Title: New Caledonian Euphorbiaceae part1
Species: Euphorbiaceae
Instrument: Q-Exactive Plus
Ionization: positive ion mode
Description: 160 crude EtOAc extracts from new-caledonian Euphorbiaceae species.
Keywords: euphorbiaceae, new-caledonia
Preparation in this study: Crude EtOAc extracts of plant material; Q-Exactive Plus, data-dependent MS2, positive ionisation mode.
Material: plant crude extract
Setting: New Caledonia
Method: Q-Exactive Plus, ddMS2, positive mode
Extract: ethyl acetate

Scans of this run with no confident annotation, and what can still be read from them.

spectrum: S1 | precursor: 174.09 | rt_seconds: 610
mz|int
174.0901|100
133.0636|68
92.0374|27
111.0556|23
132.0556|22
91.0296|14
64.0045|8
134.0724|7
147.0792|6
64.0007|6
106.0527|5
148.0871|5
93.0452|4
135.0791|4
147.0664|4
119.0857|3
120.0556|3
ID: By mass alone: 132.0556 C7H6N3+, 119.0857 C9H11+.

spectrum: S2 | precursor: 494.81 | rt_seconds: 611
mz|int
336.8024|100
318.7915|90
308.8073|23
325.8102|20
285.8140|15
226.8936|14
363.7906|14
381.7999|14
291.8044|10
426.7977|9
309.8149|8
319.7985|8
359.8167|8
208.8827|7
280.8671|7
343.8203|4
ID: Reads as inorganic or metal-containing ion. Confidence 0.80.

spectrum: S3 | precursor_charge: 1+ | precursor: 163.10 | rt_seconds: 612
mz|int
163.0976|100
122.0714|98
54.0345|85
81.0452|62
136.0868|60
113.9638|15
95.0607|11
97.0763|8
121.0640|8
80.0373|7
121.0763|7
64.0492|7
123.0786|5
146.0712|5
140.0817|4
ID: By mass alone: 121.0763 C7H9N2+, 95.0607 C5H7N2+, 81.0452 C4H5N2+, 54.0345 C3H4N+.

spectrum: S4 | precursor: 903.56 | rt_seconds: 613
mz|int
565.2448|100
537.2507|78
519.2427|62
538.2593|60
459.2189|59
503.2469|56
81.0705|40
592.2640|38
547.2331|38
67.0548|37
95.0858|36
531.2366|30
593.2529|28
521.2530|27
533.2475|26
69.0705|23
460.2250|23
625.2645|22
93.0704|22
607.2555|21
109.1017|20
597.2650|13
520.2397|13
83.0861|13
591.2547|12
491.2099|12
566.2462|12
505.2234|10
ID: By mass alone: 109.1017 C8H13+, 95.0858 C7H11+, 93.0704 C7H9+, 83.0861 C6H11+, 81.0705 C6H9+, 69.0705 C5H9+, 67.0548 C5H7+.

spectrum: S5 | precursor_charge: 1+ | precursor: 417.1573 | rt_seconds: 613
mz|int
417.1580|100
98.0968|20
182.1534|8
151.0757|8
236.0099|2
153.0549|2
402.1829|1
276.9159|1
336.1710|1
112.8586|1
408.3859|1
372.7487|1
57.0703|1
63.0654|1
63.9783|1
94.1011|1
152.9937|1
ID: By mass alone: 153.0549 C8H9O3+, 98.0968 C6H12N+, 57.0703 C4H9+.

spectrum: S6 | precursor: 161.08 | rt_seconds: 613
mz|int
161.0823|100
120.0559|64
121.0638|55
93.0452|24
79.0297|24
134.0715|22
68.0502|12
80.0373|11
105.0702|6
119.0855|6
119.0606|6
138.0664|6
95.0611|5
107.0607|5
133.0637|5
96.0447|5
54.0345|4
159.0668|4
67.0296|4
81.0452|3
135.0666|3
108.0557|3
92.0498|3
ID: By mass alone: 107.0607 C6H7N2+, 96.0447 C5H6NO+, 95.0611 C5H7N2+, 93.0452 C5H5N2+, 79.0297 C4H3N2+, 68.0502 C4H6N+, 67.0296 C3H3N2+, 54.0345 C3H4N+.

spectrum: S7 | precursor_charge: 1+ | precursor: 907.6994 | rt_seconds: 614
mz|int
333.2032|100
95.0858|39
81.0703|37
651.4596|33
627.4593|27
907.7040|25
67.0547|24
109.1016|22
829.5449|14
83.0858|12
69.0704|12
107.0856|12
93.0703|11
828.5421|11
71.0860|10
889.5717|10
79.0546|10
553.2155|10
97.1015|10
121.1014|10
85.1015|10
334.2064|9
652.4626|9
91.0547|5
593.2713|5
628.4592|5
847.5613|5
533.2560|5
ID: By mass alone: 109.1016 C8H13+, 107.0856 C8H11+, 97.1015 C7H13+, 95.0858 C7H11+, 93.0703 C7H9+, 91.0547 C7H7+, 85.1015 C6H13+, 83.0858 C6H11+, 81.0703 C6H9+, 79.0546 C6H7+, 71.0860 C5H11+, 69.0704 C5H9+, 67.0547 C5H7+.

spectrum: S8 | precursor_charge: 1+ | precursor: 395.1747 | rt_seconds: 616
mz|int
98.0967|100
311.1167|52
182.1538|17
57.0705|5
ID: By mass alone: 98.0967 C6H12N+.

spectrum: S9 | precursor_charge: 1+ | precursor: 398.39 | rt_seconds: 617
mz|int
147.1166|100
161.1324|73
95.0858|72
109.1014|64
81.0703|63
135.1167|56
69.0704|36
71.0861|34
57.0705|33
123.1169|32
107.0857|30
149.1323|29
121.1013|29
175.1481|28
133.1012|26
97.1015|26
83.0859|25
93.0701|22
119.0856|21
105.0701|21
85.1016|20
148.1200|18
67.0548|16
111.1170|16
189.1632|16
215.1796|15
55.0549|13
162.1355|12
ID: By mass alone: 161.1324 C12H17+, 149.1323 C11H17+, 147.1166 C11H15+, 119.0856 C9H11+, 111.1170 C8H15+, 109.1014 C8H13+, 107.0857 C8H11+, 105.0701 C8H9+, 97.1015 C7H13+, 95.0858 C7H11+, 93.0701 C7H9+, 85.1016 C6H13+, 83.0859 C6H11+, 81.0703 C6H9+, 71.0861 C5H11+, 69.0704 C5H9+, 67.0548 C5H7+, 57.0705 C4H9+, 55.0549 C4H7+.

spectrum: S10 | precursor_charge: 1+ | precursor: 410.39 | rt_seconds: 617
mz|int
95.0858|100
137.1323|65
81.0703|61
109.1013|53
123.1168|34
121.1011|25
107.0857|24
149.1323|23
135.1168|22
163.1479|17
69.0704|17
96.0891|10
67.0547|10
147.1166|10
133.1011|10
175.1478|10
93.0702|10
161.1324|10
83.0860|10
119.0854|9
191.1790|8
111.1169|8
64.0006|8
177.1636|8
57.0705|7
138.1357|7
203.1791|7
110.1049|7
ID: By mass alone: 163.1479 C12H19+, 161.1324 C12H17+, 149.1323 C11H17+, 147.1166 C11H15+, 137.1323 C10H17+, 119.0854 C9H11+, 111.1169 C8H15+, 109.1013 C8H13+, 107.0857 C8H11+, 95.0858 C7H11+, 93.0702 C7H9+, 83.0860 C6H11+, 81.0703 C6H9+, 69.0704 C5H9+, 67.0547 C5H7+, 57.0705 C4H9+.

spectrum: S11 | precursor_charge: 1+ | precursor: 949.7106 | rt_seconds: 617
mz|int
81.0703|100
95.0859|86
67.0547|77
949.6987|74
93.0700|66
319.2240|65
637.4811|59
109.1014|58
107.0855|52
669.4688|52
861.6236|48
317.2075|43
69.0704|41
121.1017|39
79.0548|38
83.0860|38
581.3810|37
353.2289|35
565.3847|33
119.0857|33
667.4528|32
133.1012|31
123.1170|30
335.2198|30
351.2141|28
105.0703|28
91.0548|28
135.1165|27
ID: By mass alone: 119.0857 C9H11+, 109.1014 C8H13+, 107.0855 C8H11+, 105.0703 C8H9+, 95.0859 C7H11+, 93.0700 C7H9+, 91.0548 C7H7+, 83.0860 C6H11+, 81.0703 C6H9+, 79.0548 C6H7+, 69.0704 C5H9+, 67.0547 C5H7+.

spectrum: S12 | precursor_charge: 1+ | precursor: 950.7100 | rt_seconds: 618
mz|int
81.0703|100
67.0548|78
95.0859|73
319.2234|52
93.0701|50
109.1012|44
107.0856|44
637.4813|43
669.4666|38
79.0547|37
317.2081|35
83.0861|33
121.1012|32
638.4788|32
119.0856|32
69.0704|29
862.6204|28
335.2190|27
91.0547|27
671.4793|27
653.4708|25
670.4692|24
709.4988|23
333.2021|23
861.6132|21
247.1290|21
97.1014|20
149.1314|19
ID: Best ion formula, uncertain: C57H98NaO9+. The selected precursor is its M+1 isotope peak. Confidence 0.63.

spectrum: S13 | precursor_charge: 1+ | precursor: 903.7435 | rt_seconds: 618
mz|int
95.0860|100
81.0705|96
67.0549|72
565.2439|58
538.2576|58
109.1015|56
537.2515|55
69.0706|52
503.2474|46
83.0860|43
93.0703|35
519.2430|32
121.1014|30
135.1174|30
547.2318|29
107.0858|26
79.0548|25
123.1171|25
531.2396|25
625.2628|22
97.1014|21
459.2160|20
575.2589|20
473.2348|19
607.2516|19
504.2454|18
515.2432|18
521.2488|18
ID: By mass alone: 109.1015 C8H13+, 107.0858 C8H11+, 97.1014 C7H13+, 95.0860 C7H11+, 93.0703 C7H9+, 83.0860 C6H11+, 81.0705 C6H9+, 79.0548 C6H7+, 69.0706 C5H9+, 67.0549 C5H7+.

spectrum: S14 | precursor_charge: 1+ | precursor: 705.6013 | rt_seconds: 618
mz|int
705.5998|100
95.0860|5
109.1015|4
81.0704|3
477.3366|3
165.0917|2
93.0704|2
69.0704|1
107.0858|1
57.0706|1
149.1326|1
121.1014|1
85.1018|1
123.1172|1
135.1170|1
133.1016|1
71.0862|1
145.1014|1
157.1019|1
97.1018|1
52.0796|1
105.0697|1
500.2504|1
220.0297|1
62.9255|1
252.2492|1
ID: By mass alone: 165.0917 C10H13O2+, 157.1019 C12H13+, 149.1326 C11H17+, 145.1014 C11H13+, 109.1015 C8H13+, 107.0858 C8H11+, 105.0697 C8H9+, 97.1018 C7H13+, 95.0860 C7H11+, 93.0704 C7H9+, 85.1018 C6H13+, 81.0704 C6H9+, 71.0862 C5H11+, 69.0704 C5H9+, 57.0706 C4H9+.

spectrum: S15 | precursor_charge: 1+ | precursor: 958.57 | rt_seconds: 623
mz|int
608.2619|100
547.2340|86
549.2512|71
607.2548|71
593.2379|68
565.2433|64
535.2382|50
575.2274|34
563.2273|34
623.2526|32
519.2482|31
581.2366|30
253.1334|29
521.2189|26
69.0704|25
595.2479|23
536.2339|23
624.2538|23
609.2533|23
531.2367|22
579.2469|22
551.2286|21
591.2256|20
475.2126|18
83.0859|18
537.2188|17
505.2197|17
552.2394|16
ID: By mass alone: 83.0859 C6H11+, 69.0704 C5H9+.

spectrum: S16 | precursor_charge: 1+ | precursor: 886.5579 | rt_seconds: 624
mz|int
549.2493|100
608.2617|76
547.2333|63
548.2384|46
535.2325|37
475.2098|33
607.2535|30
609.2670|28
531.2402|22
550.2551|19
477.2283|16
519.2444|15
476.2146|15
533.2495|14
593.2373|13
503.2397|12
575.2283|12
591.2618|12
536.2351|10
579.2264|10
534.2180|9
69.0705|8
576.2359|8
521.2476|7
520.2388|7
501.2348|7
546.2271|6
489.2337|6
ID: Best ion formula, uncertain: C55H73N4O6+. The selected precursor is its M+1 isotope peak. Confidence 0.63.

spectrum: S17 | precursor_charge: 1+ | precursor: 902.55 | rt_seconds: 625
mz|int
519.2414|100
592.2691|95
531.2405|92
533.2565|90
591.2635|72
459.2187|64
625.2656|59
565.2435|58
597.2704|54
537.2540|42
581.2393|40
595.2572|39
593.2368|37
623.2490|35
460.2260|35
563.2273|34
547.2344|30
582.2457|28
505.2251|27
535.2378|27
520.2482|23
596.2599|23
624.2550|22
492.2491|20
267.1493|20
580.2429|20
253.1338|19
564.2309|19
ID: [M+H]+ of C55H72N4O7; a weak lead is C=Cc1c(C)c2cc3nc(c4c5[nH]c(cc6nc(cc1[nH]2)C(C=O)=C6CC)c(C)c5C(=O)C4(O)C(=O)OC)C(CCC(=O)OCC=C(C)CCCC(C)CCCC(C)CCCC(C)C)C3C or something close to it. The selected precursor is its M+1 isotope peak. Confidence 0.53.

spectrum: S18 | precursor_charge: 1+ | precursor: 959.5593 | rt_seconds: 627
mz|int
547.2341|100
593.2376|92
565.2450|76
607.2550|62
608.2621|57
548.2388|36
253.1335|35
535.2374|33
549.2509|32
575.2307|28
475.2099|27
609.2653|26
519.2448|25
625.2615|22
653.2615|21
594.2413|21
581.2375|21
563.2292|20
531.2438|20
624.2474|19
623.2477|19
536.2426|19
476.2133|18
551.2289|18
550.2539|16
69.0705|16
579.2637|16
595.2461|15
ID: By mass alone: 69.0705 C5H9+.

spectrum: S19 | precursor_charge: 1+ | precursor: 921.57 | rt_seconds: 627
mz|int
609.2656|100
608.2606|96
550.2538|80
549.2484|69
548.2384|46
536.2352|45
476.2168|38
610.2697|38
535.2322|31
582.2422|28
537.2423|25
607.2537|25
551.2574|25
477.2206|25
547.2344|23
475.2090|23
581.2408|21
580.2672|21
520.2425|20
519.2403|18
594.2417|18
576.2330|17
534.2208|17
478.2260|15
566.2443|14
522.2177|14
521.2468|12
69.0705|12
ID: By mass alone: 69.0705 C5H9+.
